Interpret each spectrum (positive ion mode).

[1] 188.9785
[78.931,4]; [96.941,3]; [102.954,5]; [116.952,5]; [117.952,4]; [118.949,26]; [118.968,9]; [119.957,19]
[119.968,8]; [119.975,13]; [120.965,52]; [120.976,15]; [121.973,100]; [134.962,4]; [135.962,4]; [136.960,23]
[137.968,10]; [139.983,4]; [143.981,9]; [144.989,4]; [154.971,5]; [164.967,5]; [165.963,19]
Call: Likely inorganic or metal-containing ion. Confidence 0.80. Elutes at 6.0 min.

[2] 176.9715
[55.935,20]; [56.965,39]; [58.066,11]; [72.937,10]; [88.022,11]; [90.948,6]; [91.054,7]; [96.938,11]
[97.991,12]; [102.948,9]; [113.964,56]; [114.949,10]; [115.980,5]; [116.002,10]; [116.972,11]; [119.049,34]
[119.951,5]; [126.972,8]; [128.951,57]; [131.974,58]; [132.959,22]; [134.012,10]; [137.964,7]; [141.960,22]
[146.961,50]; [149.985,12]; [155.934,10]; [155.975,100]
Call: Likely inorganic or metal-containing ion. Confidence 0.80. Elutes at 2.3 min.

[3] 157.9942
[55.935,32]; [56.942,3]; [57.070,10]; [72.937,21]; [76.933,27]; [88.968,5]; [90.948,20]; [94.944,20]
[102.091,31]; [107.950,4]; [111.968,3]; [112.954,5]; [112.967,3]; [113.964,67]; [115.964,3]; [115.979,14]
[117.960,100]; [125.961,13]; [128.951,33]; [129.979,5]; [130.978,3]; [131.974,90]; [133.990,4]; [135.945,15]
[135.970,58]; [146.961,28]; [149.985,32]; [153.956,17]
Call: Likely inorganic or metal-containing ion. Confidence 0.80. Elutes at 2.4 min.

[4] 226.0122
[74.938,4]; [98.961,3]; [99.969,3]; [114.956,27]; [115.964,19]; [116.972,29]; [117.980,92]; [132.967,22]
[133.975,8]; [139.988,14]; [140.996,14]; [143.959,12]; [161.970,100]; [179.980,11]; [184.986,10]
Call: Likely inorganic or metal-containing ion. Confidence 0.80. Elutes at 6.0 min.

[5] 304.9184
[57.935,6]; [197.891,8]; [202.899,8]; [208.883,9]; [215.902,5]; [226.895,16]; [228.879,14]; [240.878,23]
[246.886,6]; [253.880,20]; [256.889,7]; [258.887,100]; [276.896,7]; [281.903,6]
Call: Likely inorganic or metal-containing ion. Confidence 0.80. Elutes at 6.0 min.

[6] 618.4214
[57.070,9] "C4H9+"; [71.086,24] "C5H11+"; [73.029,100] "C3H5O2+"; [79.882,4]; [85.101,8] "C6H13+"; [87.044,5] "C4H7O2+"; [89.060,35] "C4H9O2+"; [121.065,17] "C8H9O+"
[133.086,27] "C6H13O3+"; [147.080,6] "C10H11O+"; [165.092,4]; [177.113,7]; [247.206,21] "C17H27O+"; [268.783,5]; [291.231,29] "C19H31O2+"; [618.418,8] "C32H60NO10+ precursor"
Call: Ion formula probably C32H60NO10+. Confidence 0.63. Elutes at 2.7 min.
Candidates for C32H56O10 [M+NH4]+, with the chance of each: CCCCCCCCCc1ccc(OCCOCCOCCOCCOCCOCCOCCOCCOC=O)cc1 (in silico): 10%; CCCCCCCCCc1ccc(OCCOCCOCCOCCOCCOCCOCCOCCC(=O)O)cc1: 4%; not listed: 86%

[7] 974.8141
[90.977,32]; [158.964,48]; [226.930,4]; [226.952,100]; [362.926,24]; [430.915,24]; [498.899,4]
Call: Probably not a sample metabolite as such: salt cluster ion, C14H10O24F6Na13+. Confidence 0.88. Elutes at 5.8 min.

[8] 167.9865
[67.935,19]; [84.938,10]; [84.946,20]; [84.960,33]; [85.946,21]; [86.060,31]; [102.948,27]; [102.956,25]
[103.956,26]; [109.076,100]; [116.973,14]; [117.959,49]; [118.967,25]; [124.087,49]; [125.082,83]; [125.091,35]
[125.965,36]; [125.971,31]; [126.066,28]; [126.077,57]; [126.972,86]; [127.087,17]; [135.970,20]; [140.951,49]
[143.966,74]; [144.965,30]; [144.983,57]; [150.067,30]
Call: Likely inorganic or metal-containing ion. A better scan would help confirm this. Confidence 0.78. Elutes at 5.9 min.

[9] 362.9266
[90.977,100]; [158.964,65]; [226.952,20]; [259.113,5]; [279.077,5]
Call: Probably not a sample metabolite as such: salt cluster ion, C2H9O10SNa6+. Confidence 0.97. Elutes at 3.0 min.

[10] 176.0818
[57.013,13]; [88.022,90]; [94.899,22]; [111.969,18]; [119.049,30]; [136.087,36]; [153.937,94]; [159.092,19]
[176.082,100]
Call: No confident formula. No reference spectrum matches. Elutes at 2.7 min.

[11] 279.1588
[57.070,15] "C4H9+"; [81.070,3]; [90.977,3]; [95.049,3]; [149.023,100] "C8H5O3+"
Call: Tentatively Dibutyl phthalate, CCCCOC(=O)c1ccccc1C(=O)OCCCC or a related isomer (C16H22O4, [M+H]+). Likely class: Benzene and substituted derivatives. Confidence 0.66. Elutes at 2.6 min.
Candidates for C16H22O4 [M+H]+, with the chance of each: Dibutyl phthalate, CCCCOC(=O)c1ccccc1C(=O)OCCCC: 66%; Diisobutyl phthalate, CC(C)COC(=O)c1ccccc1C(=O)OCC(C)C: 8%; not listed: 26%

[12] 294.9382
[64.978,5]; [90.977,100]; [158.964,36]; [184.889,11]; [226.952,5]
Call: Likely inorganic or metal-containing ion. Confidence 0.80. Elutes at 5.9 min.

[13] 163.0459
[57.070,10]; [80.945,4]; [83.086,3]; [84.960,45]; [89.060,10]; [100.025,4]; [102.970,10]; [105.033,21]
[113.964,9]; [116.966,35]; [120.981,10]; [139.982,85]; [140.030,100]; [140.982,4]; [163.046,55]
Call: No confident formula. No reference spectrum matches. Elutes at 2.1 min.

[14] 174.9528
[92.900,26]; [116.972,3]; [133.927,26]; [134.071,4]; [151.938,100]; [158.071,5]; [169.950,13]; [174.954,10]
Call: Likely inorganic or metal-containing ion. Confidence 0.80. Elutes at 2.6 min.

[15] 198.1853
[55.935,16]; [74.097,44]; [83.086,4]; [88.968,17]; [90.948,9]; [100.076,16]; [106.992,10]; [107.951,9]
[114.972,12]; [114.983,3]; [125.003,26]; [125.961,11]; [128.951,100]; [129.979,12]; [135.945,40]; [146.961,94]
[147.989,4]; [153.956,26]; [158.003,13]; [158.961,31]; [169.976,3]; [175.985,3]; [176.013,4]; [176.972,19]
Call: Ion formula probably C12H24NO+. This spectrum alone may not be enough to confirm it. Much of the strong signal is not assigned to this ion. Elutes at 2.1 min.

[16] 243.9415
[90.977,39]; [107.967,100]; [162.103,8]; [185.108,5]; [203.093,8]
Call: Likely inorganic or metal-containing ion. Confidence 0.80. Elutes at 5.8 min.

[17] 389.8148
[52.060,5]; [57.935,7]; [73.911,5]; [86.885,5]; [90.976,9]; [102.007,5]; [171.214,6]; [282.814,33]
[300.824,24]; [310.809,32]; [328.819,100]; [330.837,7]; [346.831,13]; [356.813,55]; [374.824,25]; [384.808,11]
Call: Likely inorganic or metal-containing ion. Confidence 0.65. Elutes at 6.0 min.

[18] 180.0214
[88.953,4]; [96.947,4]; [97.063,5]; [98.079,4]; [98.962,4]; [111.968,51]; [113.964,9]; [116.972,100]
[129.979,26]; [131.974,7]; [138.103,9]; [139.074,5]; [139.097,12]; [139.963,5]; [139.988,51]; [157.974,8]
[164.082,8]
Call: Likely inorganic or metal-containing ion. Confidence 0.80. Elutes at 3.0 min.

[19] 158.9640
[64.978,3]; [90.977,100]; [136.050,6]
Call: Likely inorganic or metal-containing ion. Confidence 0.80. Elutes at 4.4 min.

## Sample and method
Organism: Rattus norvegicus
Instrument: maXis
Method: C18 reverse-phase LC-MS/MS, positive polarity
Material: feces
Project: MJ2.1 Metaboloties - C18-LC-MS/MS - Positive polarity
